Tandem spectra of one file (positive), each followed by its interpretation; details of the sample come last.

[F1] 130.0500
strong (>30%): 84.045 [C4H6NO+ (CH2O2 lost)]
medium (5-30%): 56.966 57.034 [C3H5O+ (C2H3NO2 lost)] 85.029 [C4H5O2+ (CH3NO lost)] 98.976 116.986 119.018 130.050 [precursor]
weak (<5%): 110.013
Call: Ion C5H8NO3+, likely [M+H]+ of C5H7NO3; structure open.
Possible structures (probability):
- 0.11 Pyroglutamic acid, O=C1CCC(C(=O)O)N1 as [M+H]+
- 0.10 4-hydroxy-2,3-dihydro-1H-pyrrole-2-carboxylic acid, O=C(O)C1CC(O)=CN1 as [M+H]+
- 0.09 glutamic acid, NC(CCC(=O)O)C(=O)O as [M+H-H2O]+
- 0.07 3,4-dihydro-2H-1,4-oxazine-3-carboxylic acid, O=C(O)C1COC=CN1 as [M+H]+
- 0.63 other

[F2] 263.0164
strong (>30%): 143.019 [C2H7O7+] 155.019 [C3H7O7+] 173.030 [C3H9O8+ (C4H3K lost)]
medium (5-30%): 96.973 141.951 161.030 191.040 221.050 263.017 [precursor]
Call: Ion C7H12KO8+, likely [M+K]+ of C7H12O8; structure open. Another ion of the same compound would help confirm this.

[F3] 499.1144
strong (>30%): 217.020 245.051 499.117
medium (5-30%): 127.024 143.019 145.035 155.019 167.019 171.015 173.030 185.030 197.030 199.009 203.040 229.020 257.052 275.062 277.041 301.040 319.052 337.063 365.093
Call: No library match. Formula: undetermined. Neutral losses: C6H10O5 to 337.063, C6H12O6 to 319.052.

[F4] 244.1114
strong (>30%): 141.048 [C6H9N2S+] 200.122 [C9H18N3S+ (CO2 lost)]
medium (5-30%): 60.082 [C3H10N+ protonated trimethylamine] 112.051 [C4H6N3O+] 126.025 [C5H6N2S+•] 244.112 [precursor]
Call: Likely S-methyl-ergothioneine, CSc1ncc(CC(C(=O)[O-])[N+](C)(C)C)[nH]1 (C10H17N3O2S, [M+H]+). Likely class: Carboxylic acids and derivatives.
Possible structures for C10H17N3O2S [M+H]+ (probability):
- 0.81 S-methyl-ergothioneine, CSc1ncc(CC(C(=O)[O-])[N+](C)(C)C)[nH]1
- 0.19 other

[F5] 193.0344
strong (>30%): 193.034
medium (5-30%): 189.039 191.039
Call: The ion is C6H9O7+. A better scan would help confirm this.

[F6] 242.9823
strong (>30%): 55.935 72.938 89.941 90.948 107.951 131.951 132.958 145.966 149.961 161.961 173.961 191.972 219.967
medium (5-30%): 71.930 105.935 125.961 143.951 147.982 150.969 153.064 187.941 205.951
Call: Likely inorganic or metal-containing ion.

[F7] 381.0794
strong (>30%): 381.080 [precursor]
weak (<5%): 187.848 201.016 [C9H6NaO4+] 219.027 [C9H8NaO5+] 237.917
Call: Ion formula probably C15H18NaO10+.

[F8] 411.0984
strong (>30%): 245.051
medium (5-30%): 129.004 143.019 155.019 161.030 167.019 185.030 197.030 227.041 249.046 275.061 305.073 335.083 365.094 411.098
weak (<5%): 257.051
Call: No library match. Formula candidates: C19H18F3N2O3S+ (score 0.84, explains 100%). If right, neutral C19H17F3N2O3S, [M+H]+. If C19H18F3N2O3S+: main product ions: 365.094 C18H16F3N2OS+, 335.083 C17H14F3N2S+, 305.073 C15H11F2N2O3+, 275.061 C17H8FN2O+. Neutral losses: CH2O2 to 365.094.

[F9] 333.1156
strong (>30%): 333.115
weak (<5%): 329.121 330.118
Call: The ion is C12H22NaO9+. A better scan would help confirm this.

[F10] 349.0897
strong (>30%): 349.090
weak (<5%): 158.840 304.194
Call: The ion is C12H22KO9+. Another ion of the same compound would help confirm this.

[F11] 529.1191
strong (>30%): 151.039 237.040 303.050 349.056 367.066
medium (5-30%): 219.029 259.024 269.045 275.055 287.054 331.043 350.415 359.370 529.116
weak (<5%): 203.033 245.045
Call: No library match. Formula: undetermined. Neutral losses: C6H10O5 to 367.066, C6H12O6 to 349.056.

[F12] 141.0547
strong (>30%): 141.055 [precursor]
medium (5-30%): 81.034 [C5H5O+ (C2H4O2 lost)] 98.037 109.029 [C6H5O2+ (CH4O lost)] 126.031 [C6H6O3+•]
weak (<5%): 53.039 [C4H5+ (C3H4O3 lost)] 55.060 65.039 [C5H5+ (C2H4O3 lost)] 67.019 [C4H3O+ (C3H6O2 lost)] 67.055 [C5H7+ (C2H2O3 lost)] 68.998 [C3HO2+ (C4H8O lost)] 73.065 95.049 [C6H7O+ (CH2O2 lost)] 99.045 [C5H7O2+ (C2H2O lost)] 113.060 [C6H9O2+ (CO lost)] 123.044 [C7H7O2+ (H2O lost)] 127.039 [C6H7O3+ (CH2 lost)]
Call: [M+H]+ of C7H8O3; best candidate, uncertain: 5-Methoxyresorcinol, COc1cc(O)cc(O)c1.
Possible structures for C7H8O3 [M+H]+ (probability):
- 0.69 5-Methoxyresorcinol, COc1cc(O)cc(O)c1
- 0.31 other

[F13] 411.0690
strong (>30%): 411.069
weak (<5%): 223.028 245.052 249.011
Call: The ion is C16H20KO10+. Another ion of the same compound would help confirm this.

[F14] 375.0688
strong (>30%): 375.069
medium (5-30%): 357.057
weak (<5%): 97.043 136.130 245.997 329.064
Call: Ion formula probably C16H16NaO9+.

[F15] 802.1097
strong (>30%): 277.034 [C13H9O7+] 303.013
medium (5-30%): 231.028 259.023 [C13H7O6+]
Call: Tentatively Pedunculagin, O=C1OCC2OC(O)C3OC(=O)c4cc(O)c(O)c(O)c4-c4c(cc(O)c(O)c4O)C(=O)OC3C2OC(=O)c2cc(O)c(O)c(O)c2-c2c1cc(O)c(O)c2O or a related isomer (C34H24O22, [M+NH4]+).
Possible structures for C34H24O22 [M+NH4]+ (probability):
- 0.18 Pedunculagin, O=C1OCC2OC(O)C3OC(=O)c4cc(O)c(O)c(O)c4-c4c(cc(O)c(O)c4O)C(=O)OC3C2OC(=O)c2cc(O)c(O)c(O)c2-c2c1cc(O)c(O)c2O
- 0.82 other

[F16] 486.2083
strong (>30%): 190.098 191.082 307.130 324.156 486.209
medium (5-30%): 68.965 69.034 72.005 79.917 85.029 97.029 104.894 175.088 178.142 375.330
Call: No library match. Formula: undetermined. Neutral losses: C6H10O5 to 324.156. Small ions: 85.029 C4H5O2+.

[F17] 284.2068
strong (>30%): 89.060 [C4H9O2+] 239.149 [C10H23O6+ (C2H7N lost)]
medium (5-30%): 130.120 133.086 [C6H13O3+] 237.013
Call: [M+NH4]+ of C12H26O6; best candidate, uncertain: 3,6,9,12,15-Pentaoxaheptadecan-1-ol, CCOCCOCCOCCOCCOCCO. Likely class: Organooxygen compounds.
Possible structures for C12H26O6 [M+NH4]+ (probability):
- 0.55 3,6,9,12,15-Pentaoxaheptadecan-1-ol, CCOCCOCCOCCOCCOCCO
- 0.45 other

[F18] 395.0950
strong (>30%): 395.096 [precursor]
medium (5-30%): 233.042 [C10H10NaO5+]
weak (<5%): 84.066 93.944 177.829 353.086 [C14H18NaO9+ (C2H2O lost)]
Call: Ion formula probably C16H20NaO10+.
Possible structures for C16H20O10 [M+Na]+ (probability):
- 0.07 COC(=O)c1cc(OC2OC(CO)C(O)C(O)C2O)cc(C(=O)OC)c1
- 0.04 Deacetylasperuloside, O=C1OC2C=C(CO)C3C(OC4OC(CO)C(O)C(O)C4O)OC=C1C23
- 0.89 other

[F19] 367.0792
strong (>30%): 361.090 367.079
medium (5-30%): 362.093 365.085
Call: The ion is C15H20KO8+. Another ion of the same compound would help confirm this. Some main peaks are unassigned, so the spectrum may be mixed.

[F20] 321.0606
strong (>30%): 153.018 [C7H5O4+]
medium (5-30%): 195.029 [C9H7O5+]
weak (<5%): 303.050 [C15H11O7+ (H2O lost)]
Call: Tentatively Dihydromyricetin, O=C1c2c(O)cc(O)cc2OC(c2cc(O)c(O)c(O)c2)C1O or a related isomer (C15H12O8, [M+H]+).
Possible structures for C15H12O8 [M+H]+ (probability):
- 0.30 Dihydromyricetin, O=C1c2c(O)cc(O)cc2OC(c2cc(O)c(O)c(O)c2)C1O
- 0.10 O=C(CC(=O)c1c(O)cc(O)cc1O)c1cc(O)c(O)c(O)c1 (in silico)
- 0.05 O=C1c2c(O)cc(O)cc2OC(c2c(O)cc(O)cc2O)C1O
- 0.55 other

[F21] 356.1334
strong (>30%): 147.044 [C9H7O2+]
medium (5-30%): 51.553 57.855 60.503 96.326 96.836 117.672 163.039 [C9H7O3+] 164.042
weak (<5%): 67.118 80.636 80.641
Call: [M+NH4]+ of C16H18O8; probably O=C(C=Cc1ccc(O)cc1)OC1CC(O)(C(=O)O)CC(O)C1O or a near isomer. Another ion of the same compound would help confirm this.

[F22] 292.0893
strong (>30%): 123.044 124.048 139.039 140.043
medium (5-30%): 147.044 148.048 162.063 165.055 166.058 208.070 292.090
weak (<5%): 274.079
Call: The ion is C15H15O6+. What was isolated is the M+1 isotope of that ion.
